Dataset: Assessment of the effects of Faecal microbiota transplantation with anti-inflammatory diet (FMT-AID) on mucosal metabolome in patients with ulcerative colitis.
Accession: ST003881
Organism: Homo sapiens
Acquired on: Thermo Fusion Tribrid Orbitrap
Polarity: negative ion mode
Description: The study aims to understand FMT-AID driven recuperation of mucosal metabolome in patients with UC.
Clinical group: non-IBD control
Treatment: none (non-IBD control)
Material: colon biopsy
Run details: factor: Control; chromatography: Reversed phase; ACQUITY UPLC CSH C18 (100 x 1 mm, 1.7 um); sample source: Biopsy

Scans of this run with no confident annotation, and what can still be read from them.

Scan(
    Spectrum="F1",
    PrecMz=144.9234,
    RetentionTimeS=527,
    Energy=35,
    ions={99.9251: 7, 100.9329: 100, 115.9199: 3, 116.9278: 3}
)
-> Likely inorganic or metal-containing ion.

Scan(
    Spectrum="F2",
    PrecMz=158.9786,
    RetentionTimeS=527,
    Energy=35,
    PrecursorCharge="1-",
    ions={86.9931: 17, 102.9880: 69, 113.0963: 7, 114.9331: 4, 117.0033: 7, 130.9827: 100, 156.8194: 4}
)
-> Reads as magnesium adduct ion (MgC3H3O6-). The spectrum may be mixed.

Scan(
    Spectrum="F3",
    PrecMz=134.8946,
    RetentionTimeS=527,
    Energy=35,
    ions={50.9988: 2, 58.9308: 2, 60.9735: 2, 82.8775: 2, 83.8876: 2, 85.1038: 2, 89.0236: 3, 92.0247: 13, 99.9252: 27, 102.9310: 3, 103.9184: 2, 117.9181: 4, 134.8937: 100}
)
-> Likely inorganic or metal-containing ion.

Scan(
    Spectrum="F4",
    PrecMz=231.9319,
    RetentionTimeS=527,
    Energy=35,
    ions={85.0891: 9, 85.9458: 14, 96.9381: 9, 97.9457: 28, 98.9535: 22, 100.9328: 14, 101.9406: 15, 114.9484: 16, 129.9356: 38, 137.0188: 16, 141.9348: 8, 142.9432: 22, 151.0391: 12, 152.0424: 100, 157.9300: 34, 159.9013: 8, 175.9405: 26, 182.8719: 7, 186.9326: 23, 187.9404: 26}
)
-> Likely inorganic or metal-containing ion.

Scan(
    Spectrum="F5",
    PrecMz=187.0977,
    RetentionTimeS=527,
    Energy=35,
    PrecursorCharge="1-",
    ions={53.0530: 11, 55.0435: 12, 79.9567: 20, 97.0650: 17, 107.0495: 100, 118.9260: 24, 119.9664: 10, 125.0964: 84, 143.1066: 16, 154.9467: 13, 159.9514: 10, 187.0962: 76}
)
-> C9H15O4-; most likely C9H16O4 as [M-H]-. No structure assigned. A better scan would help confirm this.
Possible structures for C9H16O4 [M-H]- (probability): 3,4-dimethylheptanedioic acid, CC(CCC(=O)O)C(C)CC(=O)O 8%; Azelaic acid, O=C(O)CCCCCCCC(=O)O 5%; none of these 87%
Peak assignments: 97.0650 = C6H9O-; 107.0495 = C7H7O-; 125.0964 = C8H13O-; 143.1066 = C8H15O2-; 187.0962 = C9H15O4- precursor

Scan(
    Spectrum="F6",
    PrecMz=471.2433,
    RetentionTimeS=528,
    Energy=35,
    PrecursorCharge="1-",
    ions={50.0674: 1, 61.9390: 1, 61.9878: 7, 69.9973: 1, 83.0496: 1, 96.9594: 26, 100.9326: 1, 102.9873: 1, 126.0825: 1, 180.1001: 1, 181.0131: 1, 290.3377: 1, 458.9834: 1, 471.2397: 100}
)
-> Best ion formula, uncertain: C24H39O7S-. Likely class: Steroids and steroid derivatives.
Peak assignments: 96.9594 = HO4S-; 471.2397 = C24H39O7S- precursor

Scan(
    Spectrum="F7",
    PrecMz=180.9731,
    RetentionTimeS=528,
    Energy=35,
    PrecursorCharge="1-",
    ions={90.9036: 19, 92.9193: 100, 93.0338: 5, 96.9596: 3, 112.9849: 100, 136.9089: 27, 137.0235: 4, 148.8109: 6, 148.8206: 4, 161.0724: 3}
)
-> Best ion formula, uncertain: C3HF3NaO4-. Another ion of the same compound would help confirm this. Much of the strong signal is not assigned to this ion. The spectrum may be mixed.

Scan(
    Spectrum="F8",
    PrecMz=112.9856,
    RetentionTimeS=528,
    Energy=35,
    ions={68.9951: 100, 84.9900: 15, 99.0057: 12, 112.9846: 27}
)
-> Likely Trifluoroacetic acid, O=C(O)C(F)(F)F (C2HF3O2, [M-H]-).
Possible structures for C2HF3O2 [M-H]- (probability): Trifluoroacetic acid, O=C(O)C(F)(F)F 81%; none of these 19%
Peak assignments: 68.9951 = CF3-; 84.9900 = CF3O-; 112.9846 = C2F3O2- precursor

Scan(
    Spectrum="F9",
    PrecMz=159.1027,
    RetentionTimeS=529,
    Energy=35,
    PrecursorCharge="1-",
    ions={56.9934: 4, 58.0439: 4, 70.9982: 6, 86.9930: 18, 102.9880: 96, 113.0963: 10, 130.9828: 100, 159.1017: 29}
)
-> Best ion formula, uncertain: C8H15O3-. Much of the strong signal is not assigned to this ion.

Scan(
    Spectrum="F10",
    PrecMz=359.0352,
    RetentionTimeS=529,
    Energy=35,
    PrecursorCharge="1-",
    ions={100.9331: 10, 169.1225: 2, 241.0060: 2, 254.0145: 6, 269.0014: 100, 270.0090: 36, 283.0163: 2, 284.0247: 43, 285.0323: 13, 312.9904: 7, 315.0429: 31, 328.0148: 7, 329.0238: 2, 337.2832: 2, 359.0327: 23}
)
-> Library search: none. Formula candidates: C16H11N2O6S-, score 0.74. If right, neutral C16H12N2O6S, [M-H]-. Assuming C16H11N2O6S-: assigned ions: 315.0429 C15H11N2O4S-, 285.0323 C14H9N2O3S-. Neutral losses: CO2 to 315.0429, C2H2O3 to 285.0323.

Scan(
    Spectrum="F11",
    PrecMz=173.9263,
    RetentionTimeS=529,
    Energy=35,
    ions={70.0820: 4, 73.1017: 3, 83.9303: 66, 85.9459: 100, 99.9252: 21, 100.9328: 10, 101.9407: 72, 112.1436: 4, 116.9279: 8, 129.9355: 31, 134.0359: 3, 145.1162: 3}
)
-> Likely inorganic or metal-containing ion.

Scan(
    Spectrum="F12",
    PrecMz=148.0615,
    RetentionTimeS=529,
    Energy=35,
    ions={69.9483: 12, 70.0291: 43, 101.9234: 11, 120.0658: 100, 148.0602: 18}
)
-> Best ion formula, uncertain: C5H10NO4-.
Peak assignments: 70.0291 = C3H4NO-; 120.0658 = C4H10NO3-; 148.0602 = C5H10NO4- precursor

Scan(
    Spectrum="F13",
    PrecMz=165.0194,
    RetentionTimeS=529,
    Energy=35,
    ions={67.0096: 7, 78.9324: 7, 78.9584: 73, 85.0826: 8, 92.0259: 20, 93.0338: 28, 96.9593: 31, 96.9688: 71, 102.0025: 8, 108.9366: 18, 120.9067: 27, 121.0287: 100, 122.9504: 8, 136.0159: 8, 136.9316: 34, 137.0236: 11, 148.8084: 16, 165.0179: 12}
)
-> Best ion formula, uncertain: C8H5O4-. Much of the strong signal is not assigned to this ion. The spectrum may be mixed.

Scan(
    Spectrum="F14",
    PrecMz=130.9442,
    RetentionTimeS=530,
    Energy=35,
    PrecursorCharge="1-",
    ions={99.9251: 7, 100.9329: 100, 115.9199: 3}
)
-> Likely inorganic or metal-containing ion.

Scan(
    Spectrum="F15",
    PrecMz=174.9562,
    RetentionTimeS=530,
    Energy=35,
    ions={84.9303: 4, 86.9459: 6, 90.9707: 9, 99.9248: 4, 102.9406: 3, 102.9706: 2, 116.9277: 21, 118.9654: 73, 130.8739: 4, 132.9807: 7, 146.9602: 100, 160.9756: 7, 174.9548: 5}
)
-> Reads as calcium adduct ion (CaC3H3O6-).
